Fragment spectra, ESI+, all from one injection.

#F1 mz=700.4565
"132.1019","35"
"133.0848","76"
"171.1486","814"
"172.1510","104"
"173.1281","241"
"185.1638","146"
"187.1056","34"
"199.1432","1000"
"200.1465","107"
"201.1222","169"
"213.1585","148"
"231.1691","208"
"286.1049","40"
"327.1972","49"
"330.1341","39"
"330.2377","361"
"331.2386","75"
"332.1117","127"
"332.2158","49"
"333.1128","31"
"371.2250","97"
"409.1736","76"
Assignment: By mass alone: 173.1281 C8H17N2O2+, 171.1486 C9H19N2O+. Elutes at 2.8 min.

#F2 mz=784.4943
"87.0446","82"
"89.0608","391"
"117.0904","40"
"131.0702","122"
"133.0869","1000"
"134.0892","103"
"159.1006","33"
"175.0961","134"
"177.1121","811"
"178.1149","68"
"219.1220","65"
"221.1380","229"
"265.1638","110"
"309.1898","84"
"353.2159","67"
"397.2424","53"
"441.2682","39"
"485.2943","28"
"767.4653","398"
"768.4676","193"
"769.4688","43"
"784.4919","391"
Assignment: Precursor loses NH3 to 767.4653. By mass alone: 131.0702 C6H11O3+. Elutes at 3.6 min.

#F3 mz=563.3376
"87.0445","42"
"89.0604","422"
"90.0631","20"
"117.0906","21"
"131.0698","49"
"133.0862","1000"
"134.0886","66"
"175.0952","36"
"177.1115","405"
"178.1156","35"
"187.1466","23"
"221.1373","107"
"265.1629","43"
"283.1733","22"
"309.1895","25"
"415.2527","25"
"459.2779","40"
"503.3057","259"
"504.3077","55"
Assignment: Ion C23H51N2O13+, likely [M+NH4]+ of C23H47NO13; structure open. Confidence 0.84. Elutes at 3.1 min.
Structure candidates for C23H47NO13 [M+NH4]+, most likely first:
  NC(=O)OCCOCCOCCOCCOCCOCCOCCOCCOCCOCCOCCO (in silico), p=21%
  none of these, p=79%
Peaks:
  503.3057: C22H47O12+ (CH4N2O lost)
  265.1629: C12H25O6+
  221.1373: C10H21O5+
  177.1115: C8H17O4+
  133.0862: C6H13O3+
  131.0698: C6H11O3+
  87.0445: C4H7O2+

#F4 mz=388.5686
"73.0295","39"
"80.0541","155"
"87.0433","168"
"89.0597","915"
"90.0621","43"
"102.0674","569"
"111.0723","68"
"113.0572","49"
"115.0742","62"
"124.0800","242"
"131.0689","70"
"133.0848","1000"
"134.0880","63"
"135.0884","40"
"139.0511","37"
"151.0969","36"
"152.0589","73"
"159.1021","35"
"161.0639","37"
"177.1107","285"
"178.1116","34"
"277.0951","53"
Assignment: By mass alone: 89.0597 C4H9O2+, 87.0433 C4H7O2+. Commonly read as 89.0597 (polyethylene glycol unit), though other structures fit. Elutes at 4.1 min.

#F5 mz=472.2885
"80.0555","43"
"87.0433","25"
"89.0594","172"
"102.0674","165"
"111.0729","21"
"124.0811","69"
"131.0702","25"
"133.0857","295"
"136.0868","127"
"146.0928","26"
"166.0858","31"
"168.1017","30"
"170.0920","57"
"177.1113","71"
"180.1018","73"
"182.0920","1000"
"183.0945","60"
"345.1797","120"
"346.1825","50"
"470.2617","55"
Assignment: By mass alone: 133.0857 C6H13O3+, 89.0594 C4H9O2+. Commonly read as 133.0857 (polyethylene glycol unit), 89.0594 (polyethylene glycol unit), though other structures fit. Elutes at 3.9 min.

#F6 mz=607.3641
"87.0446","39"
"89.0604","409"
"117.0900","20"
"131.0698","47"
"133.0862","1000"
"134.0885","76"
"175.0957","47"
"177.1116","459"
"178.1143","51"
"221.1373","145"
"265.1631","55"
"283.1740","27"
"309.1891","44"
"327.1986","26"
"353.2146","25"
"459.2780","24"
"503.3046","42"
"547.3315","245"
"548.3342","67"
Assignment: Ion C25H55N2O14+, likely [M+NH4]+ of C25H51NO14; structure open. Confidence 0.78. Elutes at 3.2 min.
Structure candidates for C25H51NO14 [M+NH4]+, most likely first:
  NC(=O)OCCOCCOCCOCCOCCOCCOCCOCCOCCOCCOCCOCCO (in silico), p=16%
  none of these, p=84%
Peaks:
  547.3315: C24H51O13+ (CH4N2O lost)
  503.3046: C22H47O12+
  309.1891: C14H29O7+
  265.1631: C12H25O6+
  221.1373: C10H21O5+
  177.1116: C8H17O4+
  175.0957: C8H15O4+
  133.0862: C6H13O3+
  131.0698: C6H11O3+
  89.0604: C4H9O2+

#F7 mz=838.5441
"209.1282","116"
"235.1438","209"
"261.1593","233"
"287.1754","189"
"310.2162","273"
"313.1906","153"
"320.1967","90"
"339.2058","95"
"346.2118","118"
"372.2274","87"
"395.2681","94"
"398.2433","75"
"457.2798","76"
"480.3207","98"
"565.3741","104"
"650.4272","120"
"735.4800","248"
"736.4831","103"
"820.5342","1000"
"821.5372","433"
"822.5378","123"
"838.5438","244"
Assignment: Precursor loses H2O to 820.5342. Elutes at 3.5 min.

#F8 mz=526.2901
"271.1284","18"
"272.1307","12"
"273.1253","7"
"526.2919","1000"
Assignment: Best ion formula, uncertain: C29H40N3O6+. Confidence 0.51. Elutes at 3.1 min.
Peaks:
  526.2919: C29H40N3O6+ (precursor)
  272.1307: C19H16N2+•
  271.1284: C12H19N2O5+

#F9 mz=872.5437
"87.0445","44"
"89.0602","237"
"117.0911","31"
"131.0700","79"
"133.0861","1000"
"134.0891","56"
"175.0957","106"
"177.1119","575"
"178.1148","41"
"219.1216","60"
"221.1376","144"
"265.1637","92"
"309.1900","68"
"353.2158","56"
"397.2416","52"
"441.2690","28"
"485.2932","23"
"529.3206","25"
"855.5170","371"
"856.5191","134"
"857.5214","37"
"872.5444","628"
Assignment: Tentatively OCCOCCOCCOCCOCCOCCOCCOCCOCCOCCOCCOCCOCCOCCOCCOCCOCCOCCOCCO (C38H78O20, [M+NH4]+). Confidence 0.69. Elutes at 3.7 min.
Structure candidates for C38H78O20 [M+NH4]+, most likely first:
  OCCOCCOCCOCCOCCOCCOCCOCCOCCOCCOCCOCCOCCOCCOCCOCCOCCOCCOCCO, p=69%
  none of these, p=31%
Peaks:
  872.5444: C38H82NO20+ (precursor)
  397.2416: C18H37O9+
  353.2158: C16H33O8+
  309.1900: C14H29O7+
  265.1637: C12H25O6+
  221.1376: C10H21O5+
  219.1216: C10H19O5+
  177.1119: C8H17O4+
  175.0957: C8H15O4+
  133.0861: C6H13O3+
  131.0700: C6H11O3+
  89.0602: C4H9O2+
  87.0445: C4H7O2+

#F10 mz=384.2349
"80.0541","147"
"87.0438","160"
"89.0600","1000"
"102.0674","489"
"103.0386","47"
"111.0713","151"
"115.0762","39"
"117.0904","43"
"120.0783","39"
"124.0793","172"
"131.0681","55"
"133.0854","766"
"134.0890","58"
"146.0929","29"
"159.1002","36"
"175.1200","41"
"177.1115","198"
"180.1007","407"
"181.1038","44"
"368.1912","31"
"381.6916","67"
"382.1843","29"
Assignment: By mass alone: 133.0854 C6H13O3+, 89.0600 C4H9O2+, 87.0438 C4H7O2+. Commonly read as 133.0854 (polyethylene glycol unit), 89.0600 (polyethylene glycol unit), though other structures fit. Elutes at 3.6 min.

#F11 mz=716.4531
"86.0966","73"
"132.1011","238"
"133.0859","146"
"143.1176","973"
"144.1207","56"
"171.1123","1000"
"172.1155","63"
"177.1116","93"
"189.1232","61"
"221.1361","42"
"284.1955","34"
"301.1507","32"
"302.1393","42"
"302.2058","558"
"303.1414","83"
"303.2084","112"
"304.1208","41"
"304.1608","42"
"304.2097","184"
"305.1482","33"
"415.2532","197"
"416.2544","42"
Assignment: By mass alone: 171.1123 C8H15N2O2+, 143.1176 C7H15N2O+, 133.0859 C6H13O3+, 86.0966 C5H12N+. Elutes at 3.0 min.

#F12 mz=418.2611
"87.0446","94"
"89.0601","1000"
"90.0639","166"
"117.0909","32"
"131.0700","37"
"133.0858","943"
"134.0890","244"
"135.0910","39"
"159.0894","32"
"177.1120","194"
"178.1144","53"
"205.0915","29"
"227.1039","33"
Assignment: Ion C17H40NO10+, likely [M+NH4]+ of C17H36O10; structure open. Confidence 0.85. Elutes at 3.0 min.
Structure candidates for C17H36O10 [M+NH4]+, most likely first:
  OCCOCCOCCOCCOCCOCC(O)COCCOCCO (in silico), p=5%
  OCCOCCOCCOCCOCCOCCOCCOCCOCO (in silico), p=4%
  COC(O)COCCOCCOCCOCCOCCOCCOCCO, p=3%
  none of these, p=88%
Peaks:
  177.1120: C8H17O4+
  133.0858: C6H13O3+
  89.0601: C4H9O2+
  87.0446: C4H7O2+

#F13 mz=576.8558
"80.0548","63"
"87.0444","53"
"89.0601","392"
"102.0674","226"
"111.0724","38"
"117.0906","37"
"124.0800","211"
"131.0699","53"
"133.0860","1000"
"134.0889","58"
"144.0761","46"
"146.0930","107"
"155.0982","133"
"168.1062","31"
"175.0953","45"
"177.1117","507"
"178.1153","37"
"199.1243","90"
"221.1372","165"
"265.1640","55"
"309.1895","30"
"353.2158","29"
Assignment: By mass alone: 133.0860 C6H13O3+, 131.0699 C6H11O3+, 89.0601 C4H9O2+, 87.0444 C4H7O2+. Commonly read as 133.0860 (polyethylene glycol unit), 89.0601 (polyethylene glycol unit), though other structures fit. Elutes at 4.0 min.

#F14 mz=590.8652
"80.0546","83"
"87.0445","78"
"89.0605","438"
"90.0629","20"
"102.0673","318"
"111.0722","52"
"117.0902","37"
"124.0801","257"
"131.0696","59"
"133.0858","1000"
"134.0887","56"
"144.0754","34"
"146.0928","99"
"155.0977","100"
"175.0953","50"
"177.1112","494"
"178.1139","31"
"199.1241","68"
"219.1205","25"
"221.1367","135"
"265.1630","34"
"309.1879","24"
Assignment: By mass alone: 133.0858 C6H13O3+, 87.0445 C4H7O2+. Commonly read as 133.0858 (polyethylene glycol unit), though other structures fit. Elutes at 4.0 min.

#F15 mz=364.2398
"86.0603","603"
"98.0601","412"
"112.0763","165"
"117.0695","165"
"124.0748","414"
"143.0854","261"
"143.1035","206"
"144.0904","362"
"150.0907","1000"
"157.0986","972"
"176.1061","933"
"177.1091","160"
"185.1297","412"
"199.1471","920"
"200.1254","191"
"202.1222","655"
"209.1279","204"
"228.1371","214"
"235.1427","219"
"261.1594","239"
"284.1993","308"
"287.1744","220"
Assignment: By mass alone: 150.0907 C9H12NO+, 143.0854 C11H11+, 117.0695 C9H9+, 98.0601 C5H8NO+, 86.0603 C4H8NO+. Elutes at 3.3 min.

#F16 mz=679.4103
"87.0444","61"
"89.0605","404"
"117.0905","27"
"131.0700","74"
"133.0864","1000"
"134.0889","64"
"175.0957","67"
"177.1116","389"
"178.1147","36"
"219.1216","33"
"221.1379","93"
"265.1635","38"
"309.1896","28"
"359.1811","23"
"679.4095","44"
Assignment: Tentatively HO-PEG15-OH, OCCOCCOCCOCCOCCOCCOCCOCCOCCOCCOCCOCCOCCOCCOCCO (C30H62O16, [M+H]+). Class: Organooxygen compounds. Confidence 0.69. Elutes at 3.4 min.
Structure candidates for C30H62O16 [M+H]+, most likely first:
  HO-PEG15-OH, OCCOCCOCCOCCOCCOCCOCCOCCOCCOCCOCCOCCOCCOCCOCCO, p=69%
  none of these, p=31%
Peaks:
  679.4095: C30H63O16+ (precursor)
  221.1379: C10H21O5+
  177.1116: C8H17O4+
  175.0957: C8H15O4+
  133.0864: C6H13O3+
  131.0700: C6H11O3+
  87.0444: C4H7O2+

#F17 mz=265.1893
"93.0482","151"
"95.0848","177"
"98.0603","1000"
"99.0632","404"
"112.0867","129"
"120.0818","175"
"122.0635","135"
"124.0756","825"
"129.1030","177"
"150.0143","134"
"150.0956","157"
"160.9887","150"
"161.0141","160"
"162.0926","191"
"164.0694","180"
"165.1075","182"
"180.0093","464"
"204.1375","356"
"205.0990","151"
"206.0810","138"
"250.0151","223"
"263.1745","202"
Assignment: By mass alone: 124.0756 C7H10NO+, 98.0603 C5H8NO+, 95.0848 C7H11+. Elutes at 2.8 min.

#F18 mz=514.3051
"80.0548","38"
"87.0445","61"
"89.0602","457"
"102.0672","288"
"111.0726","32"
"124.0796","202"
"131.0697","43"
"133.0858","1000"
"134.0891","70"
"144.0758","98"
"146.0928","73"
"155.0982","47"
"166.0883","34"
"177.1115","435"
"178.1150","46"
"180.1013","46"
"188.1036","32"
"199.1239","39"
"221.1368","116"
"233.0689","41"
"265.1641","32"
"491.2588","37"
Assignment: By mass alone: 144.0758 C5H10N3O2+, 133.0858 C6H13O3+, 87.0445 C4H7O2+. Commonly read as 133.0858 (polyethylene glycol unit), though other structures fit. Elutes at 3.9 min.

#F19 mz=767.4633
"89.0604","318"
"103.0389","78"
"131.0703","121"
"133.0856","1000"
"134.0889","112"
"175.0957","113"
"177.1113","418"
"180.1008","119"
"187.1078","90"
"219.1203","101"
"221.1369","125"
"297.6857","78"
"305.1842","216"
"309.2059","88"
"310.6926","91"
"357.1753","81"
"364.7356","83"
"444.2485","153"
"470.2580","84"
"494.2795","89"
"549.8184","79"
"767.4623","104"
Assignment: [M+H]+ of C34H70O18, probably HO-PEG17-OH, OCCOCCOCCOCCOCCOCCOCCOCCOCCOCCOCCOCCOCCOCCOCCOCCOCCO. Confidence 0.82. Elutes at 3.6 min.
Structure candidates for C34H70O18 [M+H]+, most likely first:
  HO-PEG17-OH, OCCOCCOCCOCCOCCOCCOCCOCCOCCOCCOCCOCCOCCOCCOCCOCCOCCO, p=82%
  none of these, p=18%
Peaks:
  767.4623: C34H71O18+ (precursor)
  357.1753: C14H29O10+
  309.2059: C18H29O4+
  221.1369: C10H21O5+ (piece *CCOCCOCCOCCOCCO)
  177.1113: C8H17O4+ (piece *CCOCCOCCOCCO)
  175.0957: C8H15O4+
  133.0856: C6H13O3+ (piece *CCOCCOCCO)
  131.0703: C6H11O3+
  103.0389: C4H7O3+

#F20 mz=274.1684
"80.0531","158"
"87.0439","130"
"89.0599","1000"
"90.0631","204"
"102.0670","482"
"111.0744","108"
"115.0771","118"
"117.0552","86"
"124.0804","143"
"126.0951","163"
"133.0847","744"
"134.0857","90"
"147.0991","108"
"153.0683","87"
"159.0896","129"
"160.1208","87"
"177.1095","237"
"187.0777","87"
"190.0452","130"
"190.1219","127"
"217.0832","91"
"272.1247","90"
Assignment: No confident match or formula. Elutes at 3.2 min.

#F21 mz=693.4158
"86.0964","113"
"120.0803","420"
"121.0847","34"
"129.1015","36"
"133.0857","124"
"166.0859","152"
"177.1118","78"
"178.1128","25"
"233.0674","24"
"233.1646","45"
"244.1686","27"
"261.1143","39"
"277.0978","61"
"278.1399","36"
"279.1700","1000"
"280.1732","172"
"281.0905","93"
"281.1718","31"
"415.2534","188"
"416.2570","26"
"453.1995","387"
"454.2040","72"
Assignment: By mass alone: 133.0857 C6H13O3+, 120.0803 C8H10N+, 86.0964 C5H12N+. Commonly read as 120.0803 (phenylalanine immonium), though other structures fit. Elutes at 3.0 min.

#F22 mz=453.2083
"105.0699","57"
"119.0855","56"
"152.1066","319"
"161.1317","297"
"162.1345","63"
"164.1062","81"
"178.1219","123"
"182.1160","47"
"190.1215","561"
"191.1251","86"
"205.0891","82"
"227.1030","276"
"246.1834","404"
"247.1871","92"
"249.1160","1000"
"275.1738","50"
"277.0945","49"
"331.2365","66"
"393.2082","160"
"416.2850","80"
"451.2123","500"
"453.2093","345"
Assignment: By mass alone: 161.1317 C12H17+, 152.1066 C9H14NO+, 119.0855 C9H11+, 105.0699 C8H9+. Elutes at 3.0 min.

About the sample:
Source: Homo sapiens
MS platform: maXis (Bruker Daltonics maXis series)
Preparation in this study: Stool swab extraction in 96-well plates; C18 reversed-phase LC-MS/MS, positive mode, maXis QTOF.
Study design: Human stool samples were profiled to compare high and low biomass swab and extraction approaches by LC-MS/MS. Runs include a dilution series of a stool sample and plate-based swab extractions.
Material: human stool
Dose: dilution factor 2
Dataset: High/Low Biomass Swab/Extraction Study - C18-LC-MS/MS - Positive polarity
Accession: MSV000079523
